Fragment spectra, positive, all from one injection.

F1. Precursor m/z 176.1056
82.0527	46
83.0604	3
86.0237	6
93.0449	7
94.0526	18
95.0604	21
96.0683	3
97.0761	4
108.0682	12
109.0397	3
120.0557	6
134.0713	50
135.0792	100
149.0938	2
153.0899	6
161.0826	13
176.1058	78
Small ions: 161.0826 C8H9N4+, 134.0713 C7H8N3+, 120.0557 C6H6N3+. No formula scored well. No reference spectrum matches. Eluted at 12.2 min.

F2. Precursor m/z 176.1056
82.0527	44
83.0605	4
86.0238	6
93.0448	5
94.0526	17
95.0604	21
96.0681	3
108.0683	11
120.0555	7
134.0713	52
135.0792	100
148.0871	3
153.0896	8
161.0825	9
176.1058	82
Small ions: 161.0825 C8H9N4+, 134.0713 C7H8N3+, 120.0555 C6H6N3+. No formula scored well. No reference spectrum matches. Eluted at 12.3 min.

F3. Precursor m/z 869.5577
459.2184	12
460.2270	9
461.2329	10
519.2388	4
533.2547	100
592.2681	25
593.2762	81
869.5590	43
Best ion formula, uncertain: C55H73N4O5+. Eluted at 12.2 min.
Chance of each structure for C55H72N4O5 [M+H]+: C=Cc1c(C)c2cc3nc(c4c5[nH]c(cc6nc(cc1[nH]2)C(C)=C6CC)c(C)c5C(=O)C4C(=O)OC)C(CCC(=O)OCC=C(C)CCC=C(C)CCCC(C)CCCC(C)C)C3C (in silico) (13%); not listed (87%)
Peak assignments: 460.2270 = C32H30NO2+; 519.2388 = C32H31N4O3+; 533.2547 = C33H33N4O3+; 592.2681 = C35H36N4O5+•; 593.2762 = C35H37N4O5+; 869.5590 = precursor

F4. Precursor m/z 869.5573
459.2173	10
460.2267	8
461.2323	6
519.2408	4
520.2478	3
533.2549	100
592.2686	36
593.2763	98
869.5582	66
Best ion formula, uncertain: C55H73N4O5+. Eluted at 12.3 min.
Chance of each structure for C55H72N4O5 [M+H]+: C=Cc1c(C)c2cc3nc(c4c5[nH]c(cc6nc(cc1[nH]2)C(C)=C6CC)c(C)c5C(=O)C4C(=O)OC)C(CCC(=O)OCC=C(C)CCC=C(C)CCCC(C)CCCC(C)C)C3C (in silico) (13%); not listed (87%)
Peak assignments: 460.2267 = C32H30NO2+; 533.2549 = C33H33N4O3+; 592.2686 = C35H36N4O5+•; 593.2763 = C35H37N4O5+; 869.5582 = precursor

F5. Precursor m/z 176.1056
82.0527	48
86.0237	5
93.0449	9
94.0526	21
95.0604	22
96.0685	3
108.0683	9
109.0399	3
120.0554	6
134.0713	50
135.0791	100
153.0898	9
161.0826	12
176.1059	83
Small ions: 161.0826 C8H9N4+, 134.0713 C7H8N3+, 120.0554 C6H6N3+. No formula scored well. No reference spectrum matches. Eluted at 12.1 min.

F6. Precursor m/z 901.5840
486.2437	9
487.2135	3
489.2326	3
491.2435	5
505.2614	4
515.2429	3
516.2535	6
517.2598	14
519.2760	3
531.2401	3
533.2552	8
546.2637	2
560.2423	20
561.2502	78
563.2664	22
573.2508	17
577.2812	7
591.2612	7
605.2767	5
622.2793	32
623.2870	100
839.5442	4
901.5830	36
C56H77N4O6+; most likely C56H76N4O6 as [M+H]+. No structure assigned. Eluted at 12.2 min.
Peak assignments: 486.2437 = C34H32NO2+; 516.2535 = C35H34NO3+; 533.2552 = C33H33N4O3+; 560.2423 = C36H34NO5+; 561.2502 = C34H33N4O4+; 563.2664 = C34H35N4O4+; 573.2508 = C35H33N4O4+; 577.2812 = C35H37N4O4+; 591.2612 = C35H35N4O5+; 605.2767 = C36H37N4O5+; 622.2793 = C36H38N4O6+•; 623.2870 = C36H39N4O6+; 901.5830 = precursor

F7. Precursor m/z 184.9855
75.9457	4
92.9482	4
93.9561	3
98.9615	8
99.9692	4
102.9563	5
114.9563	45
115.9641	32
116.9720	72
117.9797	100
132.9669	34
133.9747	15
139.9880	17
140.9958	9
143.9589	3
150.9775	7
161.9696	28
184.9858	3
Reads as inorganic or metal-containing ion. Eluted at 12.2 min.

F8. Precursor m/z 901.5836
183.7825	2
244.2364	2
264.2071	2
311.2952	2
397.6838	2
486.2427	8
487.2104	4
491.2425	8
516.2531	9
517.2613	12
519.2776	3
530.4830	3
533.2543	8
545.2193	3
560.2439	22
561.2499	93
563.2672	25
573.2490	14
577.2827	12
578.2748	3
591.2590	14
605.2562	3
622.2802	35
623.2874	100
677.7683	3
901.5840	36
Best ion formula, uncertain: C56H77N4O6+. Eluted at 12.3 min.
Peak assignments: 486.2427 = C34H32NO2+; 491.2425 = C30H35O6+; 516.2531 = C35H34NO3+; 533.2543 = C33H33N4O3+; 560.2439 = C36H34NO5+; 561.2499 = C34H33N4O4+; 573.2490 = C35H33N4O4+; 591.2590 = C35H35N4O5+; 622.2802 = C36H38N4O6+•; 623.2874 = C36H39N4O6+; 901.5840 = precursor

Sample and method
Source given for the study: environmental samples
Acquired on: Q Exactive
Study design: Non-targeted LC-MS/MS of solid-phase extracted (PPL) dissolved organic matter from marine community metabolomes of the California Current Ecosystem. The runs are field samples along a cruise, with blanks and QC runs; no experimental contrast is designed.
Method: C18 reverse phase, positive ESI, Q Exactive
Material: seawater dissolved organic matter
Extract: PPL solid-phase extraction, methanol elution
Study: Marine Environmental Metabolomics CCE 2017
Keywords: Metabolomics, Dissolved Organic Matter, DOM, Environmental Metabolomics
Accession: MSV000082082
